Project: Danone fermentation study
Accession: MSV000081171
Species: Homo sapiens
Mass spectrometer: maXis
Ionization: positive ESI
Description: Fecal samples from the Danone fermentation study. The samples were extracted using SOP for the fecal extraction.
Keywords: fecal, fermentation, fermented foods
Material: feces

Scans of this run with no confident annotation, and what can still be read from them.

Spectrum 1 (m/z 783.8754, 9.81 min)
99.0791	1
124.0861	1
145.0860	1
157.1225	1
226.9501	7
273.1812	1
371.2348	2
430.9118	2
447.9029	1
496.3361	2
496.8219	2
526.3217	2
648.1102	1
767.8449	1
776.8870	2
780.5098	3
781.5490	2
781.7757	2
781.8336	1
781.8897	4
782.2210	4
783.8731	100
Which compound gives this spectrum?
Small ions: 157.1225 C9H17O2+, 145.0860 C7H13O3+, 124.0861 C6H10N3+.

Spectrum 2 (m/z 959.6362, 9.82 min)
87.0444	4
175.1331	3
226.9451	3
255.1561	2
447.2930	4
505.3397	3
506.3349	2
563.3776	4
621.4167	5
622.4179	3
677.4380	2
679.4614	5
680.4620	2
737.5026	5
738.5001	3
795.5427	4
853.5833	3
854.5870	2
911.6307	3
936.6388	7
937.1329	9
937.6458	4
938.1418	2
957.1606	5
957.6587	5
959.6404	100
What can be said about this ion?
Losses from the precursor: CH4S to 911.6307. Small ions: 87.0444 C4H7O2+.

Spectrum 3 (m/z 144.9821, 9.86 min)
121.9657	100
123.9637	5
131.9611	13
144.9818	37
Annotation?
Likely inorganic or metal-containing ion.

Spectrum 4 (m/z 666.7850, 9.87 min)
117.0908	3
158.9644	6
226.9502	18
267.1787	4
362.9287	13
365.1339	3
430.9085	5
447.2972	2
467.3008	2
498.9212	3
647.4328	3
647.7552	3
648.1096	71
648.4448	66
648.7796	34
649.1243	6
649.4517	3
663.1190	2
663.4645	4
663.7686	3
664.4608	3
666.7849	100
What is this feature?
Likely inorganic or metal-containing ion. This scan alone may not settle the call.

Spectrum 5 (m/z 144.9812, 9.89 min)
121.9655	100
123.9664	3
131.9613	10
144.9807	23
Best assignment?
Likely inorganic or metal-containing ion.

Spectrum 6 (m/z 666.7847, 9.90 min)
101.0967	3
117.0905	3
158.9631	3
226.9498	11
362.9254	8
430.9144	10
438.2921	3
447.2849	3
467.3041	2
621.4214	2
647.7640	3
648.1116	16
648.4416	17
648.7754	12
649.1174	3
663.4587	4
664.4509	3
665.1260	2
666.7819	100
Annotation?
Likely inorganic or metal-containing ion. This scan alone may not settle the call.

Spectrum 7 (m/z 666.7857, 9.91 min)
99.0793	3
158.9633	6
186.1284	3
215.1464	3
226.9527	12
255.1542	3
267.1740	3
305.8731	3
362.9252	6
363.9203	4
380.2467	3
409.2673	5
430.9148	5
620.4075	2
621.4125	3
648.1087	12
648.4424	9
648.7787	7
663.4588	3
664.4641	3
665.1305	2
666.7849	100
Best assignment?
Likely inorganic or metal-containing ion. This scan alone may not settle the call.

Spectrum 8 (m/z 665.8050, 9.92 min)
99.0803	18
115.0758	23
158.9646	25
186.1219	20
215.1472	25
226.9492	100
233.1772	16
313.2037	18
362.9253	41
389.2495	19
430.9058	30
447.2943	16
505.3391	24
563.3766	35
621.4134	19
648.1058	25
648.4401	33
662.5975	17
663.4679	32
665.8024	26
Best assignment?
Likely inorganic or metal-containing ion. This scan alone may not settle the call.

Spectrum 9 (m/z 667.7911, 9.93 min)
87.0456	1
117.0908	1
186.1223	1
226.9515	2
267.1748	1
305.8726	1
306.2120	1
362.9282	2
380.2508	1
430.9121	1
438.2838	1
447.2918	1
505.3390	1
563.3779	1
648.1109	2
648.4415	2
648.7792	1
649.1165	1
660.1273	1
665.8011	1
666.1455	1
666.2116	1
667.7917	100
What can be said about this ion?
Likely inorganic or metal-containing ion. This scan alone may not settle the call.

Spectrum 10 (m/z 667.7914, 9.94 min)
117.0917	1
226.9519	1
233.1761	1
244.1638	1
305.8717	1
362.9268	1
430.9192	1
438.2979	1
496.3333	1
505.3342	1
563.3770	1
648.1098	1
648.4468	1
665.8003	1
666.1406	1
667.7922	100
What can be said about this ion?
Likely inorganic or metal-containing ion. This scan alone may not settle the call.

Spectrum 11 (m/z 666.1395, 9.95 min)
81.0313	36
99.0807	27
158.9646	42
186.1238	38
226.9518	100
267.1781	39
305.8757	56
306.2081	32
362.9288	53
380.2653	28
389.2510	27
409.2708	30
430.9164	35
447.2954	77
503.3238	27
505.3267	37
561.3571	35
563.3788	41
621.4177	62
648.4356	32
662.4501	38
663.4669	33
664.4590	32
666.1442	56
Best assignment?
Likely inorganic or metal-containing ion. This scan alone may not settle the call.

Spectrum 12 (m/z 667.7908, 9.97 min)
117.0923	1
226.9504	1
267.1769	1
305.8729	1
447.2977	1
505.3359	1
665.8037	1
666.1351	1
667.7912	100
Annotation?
Likely inorganic or metal-containing ion. This scan alone may not settle the call.

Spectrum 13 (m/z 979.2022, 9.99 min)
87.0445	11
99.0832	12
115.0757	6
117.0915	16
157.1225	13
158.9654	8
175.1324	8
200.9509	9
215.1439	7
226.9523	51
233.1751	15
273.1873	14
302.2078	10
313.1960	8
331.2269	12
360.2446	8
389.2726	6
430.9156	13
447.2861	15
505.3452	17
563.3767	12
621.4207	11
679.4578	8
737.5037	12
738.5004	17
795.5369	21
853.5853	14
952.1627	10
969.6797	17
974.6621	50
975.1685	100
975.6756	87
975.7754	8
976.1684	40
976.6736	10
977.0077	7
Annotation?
Small ions: 157.1225 C9H17O2+, 117.0915 C6H13O2+, 115.0757 C6H11O2+, 87.0445 C4H7O2+.

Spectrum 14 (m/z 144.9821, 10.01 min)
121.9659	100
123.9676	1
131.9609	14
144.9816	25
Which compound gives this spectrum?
Likely inorganic or metal-containing ion.

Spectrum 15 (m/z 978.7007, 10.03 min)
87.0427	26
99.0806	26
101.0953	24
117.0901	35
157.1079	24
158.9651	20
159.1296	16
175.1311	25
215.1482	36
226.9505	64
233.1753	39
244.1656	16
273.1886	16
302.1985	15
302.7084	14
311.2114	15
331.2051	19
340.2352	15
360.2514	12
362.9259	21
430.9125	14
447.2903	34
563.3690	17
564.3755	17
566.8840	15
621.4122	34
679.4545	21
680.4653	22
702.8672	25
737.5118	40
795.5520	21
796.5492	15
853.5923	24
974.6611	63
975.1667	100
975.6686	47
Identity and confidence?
Small ions: 157.1079 C6H13N4O+, 99.0806 C6H11O+.

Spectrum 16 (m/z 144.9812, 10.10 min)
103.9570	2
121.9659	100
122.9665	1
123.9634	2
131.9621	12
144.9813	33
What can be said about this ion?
Likely inorganic or metal-containing ion.
